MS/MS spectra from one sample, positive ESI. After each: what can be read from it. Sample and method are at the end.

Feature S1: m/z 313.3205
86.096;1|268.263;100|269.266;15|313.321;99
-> Precursor loses C2H7N to 268.263. [M+H]+ of C19H40N2O; probably N-[3-(dimethylamino)propyl]tetradecanamide, CCCCCCCCCCCCCC(=O)NCCCN(C)C or a near isomer. Estimated probability 0.81. Observed at 8.9 min.
Structure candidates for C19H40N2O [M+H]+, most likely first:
- N-[3-(dimethylamino)propyl]tetradecanamide, CCCCCCCCCCCCCC(=O)NCCCN(C)C, p=0.81
- not listed, p=0.19

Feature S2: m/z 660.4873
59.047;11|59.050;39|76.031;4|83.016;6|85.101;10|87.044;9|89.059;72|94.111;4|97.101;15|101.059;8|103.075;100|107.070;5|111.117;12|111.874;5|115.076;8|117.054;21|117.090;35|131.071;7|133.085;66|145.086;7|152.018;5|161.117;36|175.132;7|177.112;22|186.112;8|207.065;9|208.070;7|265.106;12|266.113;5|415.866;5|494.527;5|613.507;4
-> Main product ions: 161.117 C8H17O3+, 133.085 C6H13O3+, 117.090 C6H13O2+, 103.075 C5H11O2+, 89.059 C4H9O2+, 59.050 C3H7O+. [M+NH4]+ of C32H66O12; a weak lead is CCCCCCCCOCCCCOCCOCCOCCOCCOCCOCCOCCOCCOCCOCCO or something close to it. Likely class: Organooxygen compounds. Estimated probability 0.50. Observed at 8.4 min.

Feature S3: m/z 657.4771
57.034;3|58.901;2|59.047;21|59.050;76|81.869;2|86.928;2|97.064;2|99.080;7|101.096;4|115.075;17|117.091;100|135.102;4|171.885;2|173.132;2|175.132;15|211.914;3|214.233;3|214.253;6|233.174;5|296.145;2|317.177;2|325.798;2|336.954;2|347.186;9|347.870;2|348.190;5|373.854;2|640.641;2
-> Tentatively PPG (11), CC(O)COC(C)COC(C)COC(C)COC(C)COC(C)COC(C)COC(C)COC(C)COC(C)COC(C)CO (C33H68O12, [M+H]+). A better scan would help confirm this. Estimated probability 0.55. Observed at 8.7 min.
Structure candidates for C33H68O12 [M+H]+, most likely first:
- PPG (11), CC(O)COC(C)COC(C)COC(C)COC(C)COC(C)COC(C)COC(C)COC(C)COC(C)COC(C)CO, p=0.55
- not listed, p=0.45

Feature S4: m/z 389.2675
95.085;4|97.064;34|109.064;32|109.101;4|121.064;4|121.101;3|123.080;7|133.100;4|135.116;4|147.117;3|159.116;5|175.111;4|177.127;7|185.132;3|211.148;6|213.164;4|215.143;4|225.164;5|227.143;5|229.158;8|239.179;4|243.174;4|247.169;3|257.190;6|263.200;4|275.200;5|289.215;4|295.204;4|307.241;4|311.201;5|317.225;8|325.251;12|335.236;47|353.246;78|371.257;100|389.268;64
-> Precursor loses H2O to 371.257, 2 H2O to 353.246, 3 H2O to 335.236, CH2O2 + H2O to 325.251. [M+H]+ of C24H36O4; a weak lead is 12beta-Hydroxy-3-oxochol-4-en-24-oic Acid, CC(CCC(=O)O)C1CCC2C3CCC4=CC(=O)CCC4(C)C3CC(O)C12C or something close to it. Likely class: Steroids and steroid derivatives. Estimated probability 0.51. Observed at 8.2 min.
Structure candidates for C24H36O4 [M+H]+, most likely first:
- 12beta-Hydroxy-3-oxochol-4-en-24-oic Acid, CC(CCC(=O)O)C1CCC2C3CCC4=CC(=O)CCC4(C)C3CC(O)C12C, p=0.34
- 6beta-Hydroxy-3-oxochol-4-en-24-oic Acid, CC(CCC(=O)O)C1CCC2C3CC(O)C4=CC(=O)CCC4(C)C3CCC12C, p=0.05
- not listed, p=0.61

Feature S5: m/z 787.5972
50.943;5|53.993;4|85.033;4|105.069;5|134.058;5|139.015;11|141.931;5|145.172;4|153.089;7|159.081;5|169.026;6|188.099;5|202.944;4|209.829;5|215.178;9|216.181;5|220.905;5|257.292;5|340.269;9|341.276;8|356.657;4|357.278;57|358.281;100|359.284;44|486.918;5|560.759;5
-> Ion formula probably C48H81O8+. The selected precursor is its M+2 isotope peak. Observed at 8.9 min.

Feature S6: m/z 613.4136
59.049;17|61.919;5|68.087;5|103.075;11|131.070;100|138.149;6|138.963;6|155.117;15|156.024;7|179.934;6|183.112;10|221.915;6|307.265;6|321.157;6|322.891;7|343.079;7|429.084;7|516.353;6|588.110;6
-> C30H61O12+; most likely C30H60O12 as [M+H]+. No structure assigned. A better scan would help confirm this. Estimated probability 0.87. Observed at 8.3 min.

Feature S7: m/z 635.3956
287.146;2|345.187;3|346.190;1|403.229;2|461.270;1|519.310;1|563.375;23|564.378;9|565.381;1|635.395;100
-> C30H60NaO12+; most likely C30H60O12 as [M+Na]+. No structure assigned. Another ion of the same compound would help confirm this. Estimated probability 0.80. Observed at 8.3 min.

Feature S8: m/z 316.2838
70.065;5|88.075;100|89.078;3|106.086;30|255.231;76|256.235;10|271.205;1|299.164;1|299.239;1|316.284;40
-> C18H38NO3+; most likely C18H37NO3 as [M+H]+. No structure assigned. Likely class: Fatty Acyls. Estimated probability 0.97. Observed at 9.0 min.
Structure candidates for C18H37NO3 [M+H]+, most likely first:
- N,N-bis(2-hydroxyethyl)tetradecanamide, CCCCCCCCCCCCCC(=O)N(CCO)CCO, p=0.30
- not listed, p=0.70

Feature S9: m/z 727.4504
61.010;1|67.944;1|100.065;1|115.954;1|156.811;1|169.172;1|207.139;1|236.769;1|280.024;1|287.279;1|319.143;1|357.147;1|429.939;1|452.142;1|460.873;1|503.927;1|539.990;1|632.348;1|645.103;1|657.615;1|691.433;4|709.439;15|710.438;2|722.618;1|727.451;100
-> Precursor loses H2O to 709.439. C41H63N2O9+; most likely C41H62N2O9 as [M+H]+. No structure assigned. A better scan would help confirm this. Estimated probability 0.71. Observed at 8.3 min.

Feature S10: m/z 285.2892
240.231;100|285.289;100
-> Precursor loses C2H7N to 240.231. C17H37N2O+; most likely C17H36N2O as [M+H]+. No structure assigned. A better scan would help confirm this. Estimated probability 0.73. Observed at 8.4 min.
Structure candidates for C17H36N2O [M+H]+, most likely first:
- N-[3-(Dimethylamino)propyl]dodecanamide, CCCCCCCCCCCC(=O)NCCCN(C)C, p=0.36
- N-[2-(dimethylamino)ethyl]tridecanamide, CCCCCCCCCCCCC(=O)NCCN(C)C, p=0.05
- N-[3-(ethylamino)propyl]dodecanamide, CCCCCCCCCCCC(=O)NCCCNCC, p=0.05
- not listed, p=0.54

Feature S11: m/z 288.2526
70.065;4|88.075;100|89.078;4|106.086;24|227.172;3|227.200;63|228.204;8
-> Fragments: 227.200 C14H27O2+, 106.086 C4H12NO2+, 88.075 C4H10NO+, 70.065 C4H8N+. [M+H]+ of C16H33NO3; a weak lead is Lauryl diethanolamide, CCCCCCCCCCCC(=O)N(CCO)CCO or something close to it. Likely class: Fatty Acyls. Estimated probability 0.61. Observed at 8.6 min.
Structure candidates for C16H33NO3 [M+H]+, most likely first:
- Lauryl diethanolamide, CCCCCCCCCCCC(=O)N(CCO)CCO, p=0.61
- 2-(2-hydroxyethylamino)ethyl dodecanoate, CCCCCCCCCCCC(=O)OCCNCCO, p=0.06
- not listed, p=0.33

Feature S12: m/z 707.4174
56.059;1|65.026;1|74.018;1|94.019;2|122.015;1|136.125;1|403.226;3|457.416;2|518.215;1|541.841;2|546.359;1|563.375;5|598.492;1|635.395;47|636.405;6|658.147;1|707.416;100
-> C33H64NaO14+; most likely C33H64O14 as [M+Na]+. No structure assigned. Likely class: Carboxylic acids and derivatives. Another ion of the same compound would help confirm this. Estimated probability 0.82. Observed at 8.6 min.

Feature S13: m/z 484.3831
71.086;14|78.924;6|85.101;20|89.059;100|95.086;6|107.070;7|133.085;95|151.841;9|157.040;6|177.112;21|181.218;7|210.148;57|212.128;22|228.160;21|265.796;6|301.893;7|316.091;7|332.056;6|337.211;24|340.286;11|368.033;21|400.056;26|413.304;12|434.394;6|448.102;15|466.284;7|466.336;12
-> Peaks explained: 212.128 C11H18NO3+, 210.148 C12H20NO2+, 133.085 C6H13O3+, 89.059 C4H9O2+. Ion formula probably C24H54NO8+. Estimated probability 0.75. Observed at 8.2 min.

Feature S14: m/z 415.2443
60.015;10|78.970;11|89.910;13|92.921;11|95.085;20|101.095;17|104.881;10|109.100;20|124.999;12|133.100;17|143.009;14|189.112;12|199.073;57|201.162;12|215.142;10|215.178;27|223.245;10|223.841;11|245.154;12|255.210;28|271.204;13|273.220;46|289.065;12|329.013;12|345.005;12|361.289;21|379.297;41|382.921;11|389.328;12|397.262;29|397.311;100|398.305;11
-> Assigned ions: 273.220 C19H29O+, 199.073 C11H12NaO2+. Ion formula probably C23H36NaO5+. Observed at 8.4 min.

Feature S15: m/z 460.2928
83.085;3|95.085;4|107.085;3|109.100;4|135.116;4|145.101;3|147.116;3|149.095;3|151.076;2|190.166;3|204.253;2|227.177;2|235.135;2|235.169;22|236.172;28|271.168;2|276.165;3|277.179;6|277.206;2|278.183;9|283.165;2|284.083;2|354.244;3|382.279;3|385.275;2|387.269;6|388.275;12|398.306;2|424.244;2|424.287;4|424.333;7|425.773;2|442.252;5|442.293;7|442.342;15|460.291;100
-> Small ions: 147.116 C11H15+, 135.116 C10H15+, 109.100 C8H13+, 107.085 C8H11+, 95.085 C7H11+. Observed at 9.0 min.

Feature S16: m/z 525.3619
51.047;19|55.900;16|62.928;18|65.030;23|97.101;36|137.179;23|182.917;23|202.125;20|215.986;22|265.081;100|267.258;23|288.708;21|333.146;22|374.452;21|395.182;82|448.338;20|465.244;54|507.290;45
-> Ion formula probably C26H53O10+. Another ion of the same compound would help confirm this. Observed at 8.6 min.

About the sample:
Source given for the study: environmental samples
Acquired on: LTQ Orbitrap Elite
Sample metadata: method: LC-MS/MS positive mode, LTQ Orbitrap Elite; latitude and longitude as deposited: 32.58 N, 117.13 W; material: aerosol; setting: coastal air; site: Imperial Beach
Study: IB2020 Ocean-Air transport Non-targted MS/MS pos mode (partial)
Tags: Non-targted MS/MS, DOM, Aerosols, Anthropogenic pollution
